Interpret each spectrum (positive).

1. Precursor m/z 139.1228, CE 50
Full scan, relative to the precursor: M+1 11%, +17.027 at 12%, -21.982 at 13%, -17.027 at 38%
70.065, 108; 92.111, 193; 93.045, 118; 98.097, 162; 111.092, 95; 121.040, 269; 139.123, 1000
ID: Ion formula C8H15N2+; adduct and structure open. It comes off at 65 s.

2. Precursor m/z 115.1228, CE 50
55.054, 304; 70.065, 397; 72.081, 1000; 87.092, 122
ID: C6H15N2+; most likely C6H14N2 as [M+H]+. No structure assigned. (p = 0.74) The spectrum may be mixed. It comes off at 65 s.
Candidates for C6H14N2 [M+H]+, with the chance of each: 2,4,5-trimethylimidazolidine, CC1NC(C)C(C)N1, p=5%; 2-methyl-1,3-diazepane, CC1NCCCCN1, p=4%; N'-ethenylbutane-1,4-diamine, C=CNCCCCN, p=4%; 2-(aziridin-1-yl)-2-methylpropan-1-amine, CC(C)(CN)N1CC1, p=3%; not listed, p=84%
Assigned peaks: m/z 87.092 C4H11N2+ (C2H4 lost); m/z 72.081 C4H10N+ (C2H5N lost); m/z 70.065 C4H8N+ (C2H7N lost); m/z 55.054 C4H7+ (C2H8N2 lost)

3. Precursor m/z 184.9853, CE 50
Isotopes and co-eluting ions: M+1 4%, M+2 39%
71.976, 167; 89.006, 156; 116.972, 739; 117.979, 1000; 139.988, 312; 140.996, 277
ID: Reads as inorganic or metal-containing ion. (p = 0.80). It comes off at 66 s.

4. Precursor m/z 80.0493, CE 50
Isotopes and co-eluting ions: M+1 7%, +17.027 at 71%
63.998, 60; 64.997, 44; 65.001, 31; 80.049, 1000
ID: Best ion formula, uncertain: C5H6N+. A better scan would help confirm this. It comes off at 66 s.

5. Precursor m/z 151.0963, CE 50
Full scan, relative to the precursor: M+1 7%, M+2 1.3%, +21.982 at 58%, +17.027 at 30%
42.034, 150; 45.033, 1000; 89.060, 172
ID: [M+H]+ of C6H14O4; best candidate, uncertain: Triethylene glycol, OCCOCCOCCO. (p = 0.55). It comes off at 66 s.
Candidates for C6H14O4 [M+H]+, with the chance of each: Triethylene glycol, OCCOCCOCCO, p=55%; not listed, p=45%
Assigned peaks: m/z 89.060 C4H9O2+ (C2H6O2 lost); m/z 45.033 C2H5O+

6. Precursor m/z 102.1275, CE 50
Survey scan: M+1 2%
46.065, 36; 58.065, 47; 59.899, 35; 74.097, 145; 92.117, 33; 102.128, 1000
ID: C6H16N+; most likely C6H15N as [M+H]+. No structure assigned. (p = 0.83). It comes off at 66 s.
Candidates for C6H15N [M+H]+, with the chance of each: Triethylamine, CCN(CC)CC, p=41%; hexylamine, CCCCCCN, p=16%; methanidyl(pentan-2-yl)azanium, [CH2-][NH2+]C(C)CCC, p=5%; not listed, p=38%
Assigned peaks: m/z 102.128 C6H16N+ (precursor); m/z 74.097 C4H12N+ (C2H4 lost); m/z 58.065 C3H8N+ (C3H8 lost); m/z 46.065 C2H8N+ (C4H8 lost)

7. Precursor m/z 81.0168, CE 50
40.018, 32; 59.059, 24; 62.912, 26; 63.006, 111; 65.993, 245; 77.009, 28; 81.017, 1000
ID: Mass differences fit H2O to 63.006. Formula: undetermined. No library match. It comes off at 66 s.

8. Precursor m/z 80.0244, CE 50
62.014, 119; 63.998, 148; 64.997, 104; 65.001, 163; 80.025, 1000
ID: Ion formula C2H7OS+; adduct and structure open. The selected precursor is its M+1 isotope peak. The spectrum may be mixed. It comes off at 67 s.

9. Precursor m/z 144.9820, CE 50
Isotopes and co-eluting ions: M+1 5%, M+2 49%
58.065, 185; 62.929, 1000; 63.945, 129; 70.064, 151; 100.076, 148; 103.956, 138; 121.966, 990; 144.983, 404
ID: Reads as inorganic or metal-containing ion. A better scan would help confirm this. (p = 0.78). It comes off at 67 s.

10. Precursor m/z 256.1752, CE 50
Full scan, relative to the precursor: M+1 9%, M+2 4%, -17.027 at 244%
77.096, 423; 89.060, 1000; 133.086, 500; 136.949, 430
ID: [M+NH4]+ of C10H22O6; best candidate, uncertain: pentaethylene glycol, OCCOCCOCCOCCOCCO. A better scan would help confirm this. (p = 0.55). It comes off at 67 s.
Candidates for C10H22O6 [M+NH4]+, with the chance of each: pentaethylene glycol, OCCOCCOCCOCCOCCO, p=55%; not listed, p=45%
Assigned peaks: m/z 133.086 C6H13O3+; m/z 89.060 C4H9O2+

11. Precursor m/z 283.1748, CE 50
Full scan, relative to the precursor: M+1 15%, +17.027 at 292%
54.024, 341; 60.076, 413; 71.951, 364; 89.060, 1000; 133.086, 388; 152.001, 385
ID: [M+H]+ of C12H26O7; best candidate, uncertain: Hexaethylene glycol, OCCOCCOCCOCCOCCOCCO. Much of the strong signal is not assigned to this ion. It comes off at 68 s.

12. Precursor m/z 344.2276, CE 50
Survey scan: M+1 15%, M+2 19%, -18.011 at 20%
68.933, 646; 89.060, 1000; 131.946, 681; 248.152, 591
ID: [M+NH4]+ of C14H30O8; best candidate, uncertain: heptaethylene glycol, OCCOCCOCCOCCOCCOCCOCCO. Much of the strong signal is not assigned to this ion. It comes off at 68 s.

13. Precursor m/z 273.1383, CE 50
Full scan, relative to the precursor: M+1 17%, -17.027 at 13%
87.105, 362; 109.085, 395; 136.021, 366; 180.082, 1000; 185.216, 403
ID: Ion formula C19H17N2+; adduct and structure open. A better scan would help confirm this. It comes off at 68 s.

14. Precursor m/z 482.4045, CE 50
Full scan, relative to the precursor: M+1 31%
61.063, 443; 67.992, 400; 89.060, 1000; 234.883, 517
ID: Ion formula C25H56NO7+; adduct and structure open. A better scan would help confirm this. Much of the strong signal is not assigned to this ion. It comes off at 68 s.

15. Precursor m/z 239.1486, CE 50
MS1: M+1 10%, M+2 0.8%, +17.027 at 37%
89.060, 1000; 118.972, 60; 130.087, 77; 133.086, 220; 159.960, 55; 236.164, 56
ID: Likely pentaethylene glycol, OCCOCCOCCOCCOCCO (C10H22O6, [M+H]+). (p = 0.88). It comes off at 68 s.
Candidates for C10H22O6 [M+H]+, with the chance of each: pentaethylene glycol, OCCOCCOCCOCCOCCO, p=88%; not listed, p=12%
Assigned peaks: m/z 133.086 C6H13O3+; m/z 89.060 C4H9O2+

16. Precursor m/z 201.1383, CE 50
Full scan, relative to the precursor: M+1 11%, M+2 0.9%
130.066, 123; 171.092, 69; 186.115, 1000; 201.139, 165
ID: C13H17N2+; most likely C13H16N2 as [M+H]+. No structure assigned. (p = 0.89). It comes off at 68 s.
Assigned peaks: m/z 201.139 C13H17N2+ (precursor); m/z 186.115 C12H14N2+•; m/z 171.092 C11H11N2+ (C2H6 lost); m/z 130.066 C9H8N+ (C4H9N lost)

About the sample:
Sample origin: Homo sapiens (uninfected)
Acquired on: Thermo Orbitrap Exploris 240
Run details: material: red blood cells; time: 8 h; dose: 41 µM; health: uninfected; chromatography: HILIC; Atlantis Premier BEH Z-HILIC (100 x 2.1mm, 1.7um)
Title: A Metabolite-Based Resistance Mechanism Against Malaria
